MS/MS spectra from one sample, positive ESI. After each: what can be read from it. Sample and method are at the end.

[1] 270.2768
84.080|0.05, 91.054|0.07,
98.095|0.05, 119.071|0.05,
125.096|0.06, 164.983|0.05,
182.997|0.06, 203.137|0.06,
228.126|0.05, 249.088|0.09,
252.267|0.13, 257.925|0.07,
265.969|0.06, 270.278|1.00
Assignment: Ion formula C17H36NO+; adduct and structure open. A better scan would help confirm this. RT = 256 s

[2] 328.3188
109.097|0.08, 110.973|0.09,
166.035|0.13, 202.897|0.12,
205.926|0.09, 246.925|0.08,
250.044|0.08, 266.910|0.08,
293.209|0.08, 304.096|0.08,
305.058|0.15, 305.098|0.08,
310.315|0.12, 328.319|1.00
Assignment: Best ion formula, uncertain: C20H42NO2+. A better scan would help confirm this. RT = 302 s

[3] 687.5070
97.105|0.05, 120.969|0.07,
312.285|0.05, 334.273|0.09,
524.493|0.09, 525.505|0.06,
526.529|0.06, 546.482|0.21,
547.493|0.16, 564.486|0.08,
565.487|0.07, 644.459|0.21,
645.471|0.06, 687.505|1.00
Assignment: Ranked ion formulas (unconfirmed): C37H72N2O7P+, score 0.09. RT = 461 s

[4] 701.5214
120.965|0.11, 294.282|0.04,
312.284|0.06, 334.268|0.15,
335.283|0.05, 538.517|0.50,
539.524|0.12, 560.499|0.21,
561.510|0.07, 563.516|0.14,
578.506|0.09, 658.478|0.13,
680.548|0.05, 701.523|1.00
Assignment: A weak lead: PE-Cer 34:0;O3, C36H75N2O7P, [M+Na]+. Another ion of the same compound would help confirm this. RT = 492 s.
Peaks:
334.268 = C19H37NNaO2+
538.517 = C34H68NO3+
560.499 = C34H67NNaO3+
658.478 = C34H70NNaO7P+ (loss of C2H5N)
701.523 = C36H75N2NaO7P+ precursor

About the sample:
Species named by the depositors: Homo sapiens
Mass spectrometer: maXis
Study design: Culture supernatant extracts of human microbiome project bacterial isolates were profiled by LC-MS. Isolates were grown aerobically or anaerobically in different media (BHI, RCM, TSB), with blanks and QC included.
Extract: SPE, 100% methanol elution
Strain: Bacteroides fragilis CL03T12C07
Setting: anaerobic
Method: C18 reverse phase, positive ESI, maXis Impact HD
Material: culture supernatant
Medium: brain heart infusion broth
Project: HMP cultures full set
